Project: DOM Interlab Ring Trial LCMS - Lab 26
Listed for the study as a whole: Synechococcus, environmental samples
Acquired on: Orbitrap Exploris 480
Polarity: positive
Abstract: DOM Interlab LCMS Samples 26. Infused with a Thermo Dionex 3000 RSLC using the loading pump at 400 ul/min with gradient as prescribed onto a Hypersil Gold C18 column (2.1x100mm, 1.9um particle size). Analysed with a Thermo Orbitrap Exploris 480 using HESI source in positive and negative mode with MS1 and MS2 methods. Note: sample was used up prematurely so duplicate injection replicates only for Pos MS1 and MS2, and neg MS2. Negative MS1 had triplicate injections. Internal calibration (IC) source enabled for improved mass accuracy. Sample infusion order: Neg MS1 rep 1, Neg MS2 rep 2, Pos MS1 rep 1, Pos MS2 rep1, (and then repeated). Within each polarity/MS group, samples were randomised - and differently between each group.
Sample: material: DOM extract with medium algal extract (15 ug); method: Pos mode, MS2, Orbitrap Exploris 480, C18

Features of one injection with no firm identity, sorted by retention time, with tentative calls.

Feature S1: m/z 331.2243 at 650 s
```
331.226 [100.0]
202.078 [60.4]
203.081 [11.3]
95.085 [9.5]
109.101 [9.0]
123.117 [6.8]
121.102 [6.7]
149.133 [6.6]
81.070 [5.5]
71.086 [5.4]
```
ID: Ion formula C19H32NaO3+; adduct and structure open. Another ion of the same compound would help confirm this.

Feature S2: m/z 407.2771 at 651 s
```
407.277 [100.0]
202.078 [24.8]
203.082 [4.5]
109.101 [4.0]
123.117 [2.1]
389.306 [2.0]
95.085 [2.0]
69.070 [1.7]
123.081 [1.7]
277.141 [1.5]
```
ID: Ion formula C22H40NaO5+; adduct and structure open. Another ion of the same compound would help confirm this.

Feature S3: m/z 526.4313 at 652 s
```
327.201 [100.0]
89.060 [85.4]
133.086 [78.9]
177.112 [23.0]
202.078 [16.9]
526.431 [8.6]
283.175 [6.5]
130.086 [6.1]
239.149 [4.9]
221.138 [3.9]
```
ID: Ion C27H60NO8+, likely [M+NH4]+ of C27H56O8; structure open. Class: Organooxygen compounds.

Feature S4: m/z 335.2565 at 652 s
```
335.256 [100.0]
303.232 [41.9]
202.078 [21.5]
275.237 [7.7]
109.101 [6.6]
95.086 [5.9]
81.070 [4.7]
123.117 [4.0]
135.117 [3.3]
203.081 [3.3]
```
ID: Ion formula C19H36NaO3+; adduct and structure open. Another ion of the same compound would help confirm this.

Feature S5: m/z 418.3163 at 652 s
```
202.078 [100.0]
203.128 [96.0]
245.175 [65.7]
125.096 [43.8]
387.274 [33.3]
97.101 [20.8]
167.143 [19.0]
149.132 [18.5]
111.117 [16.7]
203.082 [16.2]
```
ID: Mass differences fit CH5N to 387.274. Fragments: 387.274 C21H39O6+, 245.175 C13H25O4+, 203.128 C10H19O4+, 167.143 C11H19O+, 125.096 C8H13O+, 97.101 C7H13+. Ion C22H44NO6+, likely [M+NH4]+ of C22H40O6; structure open. Class: Fatty Acyls.

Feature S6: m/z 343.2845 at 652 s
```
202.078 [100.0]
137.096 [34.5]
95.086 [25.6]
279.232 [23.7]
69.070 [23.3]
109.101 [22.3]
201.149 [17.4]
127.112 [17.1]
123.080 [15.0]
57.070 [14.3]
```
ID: Fragment formulas: 279.232 C18H31O2+, 137.096 C9H13O+, 95.086 C7H11+. Ion C20H39O4+, likely [M+H]+ of C20H38O4; structure open.

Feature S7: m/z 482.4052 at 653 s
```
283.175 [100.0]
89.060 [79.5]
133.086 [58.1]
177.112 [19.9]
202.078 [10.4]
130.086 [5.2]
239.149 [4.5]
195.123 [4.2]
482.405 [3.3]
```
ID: Fragment formulas: 283.175 C12H27O7+, 239.149 C10H23O6+. Ion C25H56NO7+, likely [M+NH4]+ of C25H52O7; structure open. Class: Organooxygen compounds.
Candidates for C25H52O7 [M+NH4]+, with the chance of each: CCCCCCCCCCCCCOCCOCCOCCOCCOCCOCCO 0.27; CCCCCCCCCCCC(C)OCCOCCOCCOCCOCCOCCO (in silico) 0.08; not listed 0.65

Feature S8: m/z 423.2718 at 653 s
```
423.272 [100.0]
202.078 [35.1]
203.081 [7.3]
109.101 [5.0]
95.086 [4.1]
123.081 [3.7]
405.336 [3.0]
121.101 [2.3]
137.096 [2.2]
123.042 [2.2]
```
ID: Ion formula C22H40NaO6+; adduct and structure open. Another ion of the same compound would help confirm this.

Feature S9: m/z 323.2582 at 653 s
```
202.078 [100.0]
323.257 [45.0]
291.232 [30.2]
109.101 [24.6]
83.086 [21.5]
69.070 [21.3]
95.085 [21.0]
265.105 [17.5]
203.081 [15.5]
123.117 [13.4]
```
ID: Mass differences fit CH4O to 291.232. Ion C20H35O3+, likely [M+H]+ of C20H34O3; structure open.

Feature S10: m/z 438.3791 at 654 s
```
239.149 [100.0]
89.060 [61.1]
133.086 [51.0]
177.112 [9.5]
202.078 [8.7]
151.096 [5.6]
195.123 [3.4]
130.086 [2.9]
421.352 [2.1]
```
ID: Ion C23H52NO6+, likely [M+NH4]+ of C23H48O6; structure open.
Candidates for C23H48O6 [M+NH4]+, with the chance of each: 2-[2-[2-[2-(2-tridecoxyethoxy)ethoxy]ethoxy]ethoxy]ethanol, CCCCCCCCCCCCCOCCOCCOCCOCCOCCO 0.20; CCCCCCCCCCCC(C)OCCOCCOCCOCCOCCO (in silico) 0.11; not listed 0.69

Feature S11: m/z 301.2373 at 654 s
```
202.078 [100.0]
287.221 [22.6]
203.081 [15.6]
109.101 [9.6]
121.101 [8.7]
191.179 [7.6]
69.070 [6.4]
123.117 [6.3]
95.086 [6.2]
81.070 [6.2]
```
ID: Ion formula C17H33O4+; adduct and structure open. Another ion of the same compound would help confirm this. Much of the strong signal is not assigned to this ion.

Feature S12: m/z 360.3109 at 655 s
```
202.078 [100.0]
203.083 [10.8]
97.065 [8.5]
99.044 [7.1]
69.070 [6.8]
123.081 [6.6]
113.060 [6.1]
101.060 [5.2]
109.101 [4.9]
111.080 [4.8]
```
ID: Ion formula C20H42NO4+; adduct and structure open. Another ion of the same compound would help confirm this. Much of the strong signal is not assigned to this ion.

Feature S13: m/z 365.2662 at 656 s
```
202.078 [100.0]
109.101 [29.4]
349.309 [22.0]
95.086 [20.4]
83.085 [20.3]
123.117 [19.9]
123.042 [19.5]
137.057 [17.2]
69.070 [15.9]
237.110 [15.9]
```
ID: Ion C20H38NaO4+, likely [M+Na]+ of C20H38O4; structure open. Another ion of the same compound would help confirm this.

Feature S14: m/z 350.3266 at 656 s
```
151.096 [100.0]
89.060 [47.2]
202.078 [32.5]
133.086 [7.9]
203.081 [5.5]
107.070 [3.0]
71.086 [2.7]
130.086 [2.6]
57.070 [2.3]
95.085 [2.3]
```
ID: [M+NH4]+ of C19H40O4; a weak lead is 2-[2-(2-tridecoxyethoxy)ethoxy]ethanol, CCCCCCCCCCCCCOCCOCCOCCO or something close to it.
Candidates for C19H40O4 [M+NH4]+, with the chance of each: 2-[2-(2-tridecoxyethoxy)ethoxy]ethanol, CCCCCCCCCCCCCOCCOCCOCCO 0.38; 2-[2-(2-tridecan-2-yloxyethoxy)ethoxy]ethanol, CCCCCCCCCCCC(C)OCCOCCOCCO 0.05; 2-[2-(2-tridecan-6-yloxyethoxy)ethoxy]ethanol, CCCCCCCC(CCCCC)OCCOCCOCCO 0.04; not listed 0.53

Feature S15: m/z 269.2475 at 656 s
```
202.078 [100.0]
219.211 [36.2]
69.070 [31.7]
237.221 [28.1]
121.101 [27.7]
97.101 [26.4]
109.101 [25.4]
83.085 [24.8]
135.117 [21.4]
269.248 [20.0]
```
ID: Mass differences fit CH4O to 237.221. Ion C17H33O2+, likely [M+H]+ of C17H32O2; structure open.

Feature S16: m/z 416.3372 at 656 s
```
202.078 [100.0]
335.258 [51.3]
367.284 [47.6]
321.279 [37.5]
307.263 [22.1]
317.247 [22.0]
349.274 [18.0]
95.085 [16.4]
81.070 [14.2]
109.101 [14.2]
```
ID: Assigned ions: 367.284 C22H39O4+, 349.274 C22H37O3+, 335.258 C21H35O3+, 321.279 C21H37O2+, 317.247 C21H33O2+, 307.263 C20H35O2+. Ion C23H46NO5+, likely [M+NH4]+ of C23H42O5; structure open.

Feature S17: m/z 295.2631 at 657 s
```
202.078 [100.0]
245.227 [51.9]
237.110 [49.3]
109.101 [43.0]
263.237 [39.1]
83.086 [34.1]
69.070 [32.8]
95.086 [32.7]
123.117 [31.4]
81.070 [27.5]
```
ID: Mass differences fit CH4O to 263.237. Ion formula C19H35O2+; adduct and structure open. Class: Fatty Acyls.

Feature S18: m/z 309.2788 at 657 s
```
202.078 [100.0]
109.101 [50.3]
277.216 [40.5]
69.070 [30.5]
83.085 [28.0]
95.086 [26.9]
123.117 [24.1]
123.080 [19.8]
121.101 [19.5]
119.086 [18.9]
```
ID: Ion C20H37O2+, likely [M+H]+ of C20H36O2; structure open.

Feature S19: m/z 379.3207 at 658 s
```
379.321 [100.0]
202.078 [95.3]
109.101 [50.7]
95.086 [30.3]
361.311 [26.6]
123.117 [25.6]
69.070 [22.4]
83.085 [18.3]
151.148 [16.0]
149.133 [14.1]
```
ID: Mass differences fit H2O to 361.311. Fragments: 361.311 C24H41O2+, 109.101 C8H13+, 95.086 C7H11+. Ion formula C24H43O3+; adduct and structure open.

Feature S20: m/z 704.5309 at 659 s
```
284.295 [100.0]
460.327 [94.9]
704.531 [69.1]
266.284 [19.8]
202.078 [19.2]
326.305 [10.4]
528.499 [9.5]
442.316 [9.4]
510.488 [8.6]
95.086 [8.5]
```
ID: Peaks explained: 460.327 C24H46NO7+, 284.295 C18H38NO+, 266.284 C18H36N+. [M+H]+ of C38H73NO10; a weak lead is Alpha-Galactouronosylceramide II, CCCCCCCCCCCCCCCC(O)C(COC1OC(C(=O)O)C(O)C(O)C1O)NC(=O)C(O)CCCCCCCCCCCC or something close to it.
Candidates for C38H73NO10 [M+H]+, with the chance of each: Alpha-Galactouronosylceramide II, CCCCCCCCCCCCCCCC(O)C(COC1OC(C(=O)O)C(O)C(O)C1O)NC(=O)C(O)CCCCCCCCCCCC 0.55; not listed 0.45

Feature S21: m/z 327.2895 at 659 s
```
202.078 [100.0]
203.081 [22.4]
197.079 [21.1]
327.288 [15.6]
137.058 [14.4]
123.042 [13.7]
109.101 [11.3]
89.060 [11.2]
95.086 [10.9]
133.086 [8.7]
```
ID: Ion formula C20H39O3+; adduct and structure open. Another ion of the same compound would help confirm this. Much of the strong signal is not assigned to this ion.

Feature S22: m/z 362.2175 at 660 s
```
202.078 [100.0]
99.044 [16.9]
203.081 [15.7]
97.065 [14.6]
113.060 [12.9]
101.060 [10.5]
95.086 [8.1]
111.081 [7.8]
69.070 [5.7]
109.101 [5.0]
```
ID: Ion formula C17H32NO7+; adduct and structure open. Another ion of the same compound would help confirm this.

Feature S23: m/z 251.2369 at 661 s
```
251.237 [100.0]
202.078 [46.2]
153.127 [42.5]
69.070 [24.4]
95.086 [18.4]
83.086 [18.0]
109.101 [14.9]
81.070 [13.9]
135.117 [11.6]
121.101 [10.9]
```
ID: Ion C17H31O+, likely [M+H]+ of C17H30O; structure open.

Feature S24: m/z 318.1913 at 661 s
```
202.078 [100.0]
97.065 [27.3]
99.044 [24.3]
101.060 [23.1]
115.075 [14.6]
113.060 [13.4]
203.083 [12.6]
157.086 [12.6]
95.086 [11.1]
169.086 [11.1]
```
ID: Tentative composition C15H28NO6+. The call may need more than this one scan.

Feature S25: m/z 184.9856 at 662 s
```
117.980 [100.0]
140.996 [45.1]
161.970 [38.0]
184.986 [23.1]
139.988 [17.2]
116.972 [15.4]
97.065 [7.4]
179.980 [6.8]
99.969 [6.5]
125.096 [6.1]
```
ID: Likely inorganic or metal-containing ion.

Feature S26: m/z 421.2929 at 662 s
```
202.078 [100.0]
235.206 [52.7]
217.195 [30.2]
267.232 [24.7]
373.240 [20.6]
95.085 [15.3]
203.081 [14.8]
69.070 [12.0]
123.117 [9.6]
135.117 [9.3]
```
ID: Ion formula C23H42NaO5+; adduct and structure open. Another ion of the same compound would help confirm this.

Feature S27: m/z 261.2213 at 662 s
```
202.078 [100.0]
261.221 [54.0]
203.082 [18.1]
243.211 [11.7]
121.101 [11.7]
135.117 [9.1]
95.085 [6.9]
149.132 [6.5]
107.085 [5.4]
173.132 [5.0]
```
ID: Mass differences fit H2O to 243.211. Ion formula C18H29O+; adduct and structure open.

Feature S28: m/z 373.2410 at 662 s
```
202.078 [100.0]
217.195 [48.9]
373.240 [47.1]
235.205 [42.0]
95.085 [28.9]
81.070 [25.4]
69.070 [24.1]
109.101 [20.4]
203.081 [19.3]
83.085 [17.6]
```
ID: Fragments with one fitting formula: 109.101 C8H13+, 95.085 C7H11+, 83.085 C6H11+, 81.070 C6H9+, 69.070 C5H9+. Formula candidates: C20H37O4S+ (95% of fragment height). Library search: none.

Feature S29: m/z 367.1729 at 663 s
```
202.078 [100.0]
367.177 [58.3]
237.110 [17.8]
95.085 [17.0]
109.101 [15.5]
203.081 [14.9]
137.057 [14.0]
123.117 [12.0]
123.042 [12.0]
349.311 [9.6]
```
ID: Fragments with one fitting formula: 123.117 C9H15+, 109.101 C8H13+, 95.085 C7H11+. Formula candidates: C17H28NaO7+ (68% of fragment height). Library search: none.

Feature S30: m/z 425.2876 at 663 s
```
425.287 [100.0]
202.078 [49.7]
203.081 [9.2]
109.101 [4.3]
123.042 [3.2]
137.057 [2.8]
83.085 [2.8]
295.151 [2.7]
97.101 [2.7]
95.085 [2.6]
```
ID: Fragments with one fitting formula: 109.101 C8H13+, 97.101 C7H13+, 95.085 C7H11+, 83.085 C6H11+. No formula scored well. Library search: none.

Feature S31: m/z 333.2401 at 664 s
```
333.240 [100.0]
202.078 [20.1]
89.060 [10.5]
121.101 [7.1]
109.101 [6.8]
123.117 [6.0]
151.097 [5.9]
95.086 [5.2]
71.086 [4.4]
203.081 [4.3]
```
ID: Ion formula C19H34NaO3+; adduct and structure open. Another ion of the same compound would help confirm this.

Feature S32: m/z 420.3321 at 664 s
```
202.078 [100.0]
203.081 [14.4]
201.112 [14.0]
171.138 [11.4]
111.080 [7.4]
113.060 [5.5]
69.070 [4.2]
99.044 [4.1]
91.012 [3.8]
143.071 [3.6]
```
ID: Tentative composition C22H46NO6+. Another ion of the same compound would help confirm this.

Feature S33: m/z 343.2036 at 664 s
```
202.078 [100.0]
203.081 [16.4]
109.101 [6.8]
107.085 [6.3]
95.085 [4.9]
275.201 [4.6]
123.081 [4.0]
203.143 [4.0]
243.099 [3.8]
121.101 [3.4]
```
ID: Fragments with one fitting formula: 109.101 C8H13+, 107.085 C8H11+. No formula scored well. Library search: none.

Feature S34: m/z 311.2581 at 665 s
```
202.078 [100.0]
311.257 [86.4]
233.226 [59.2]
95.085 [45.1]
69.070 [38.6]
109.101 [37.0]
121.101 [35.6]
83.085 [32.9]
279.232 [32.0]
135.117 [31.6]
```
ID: Mass differences fit CH4O to 279.232. Main product ions: 233.226 C17H29+, 95.085 C7H11+. Ion formula C19H35O3+; adduct and structure open.
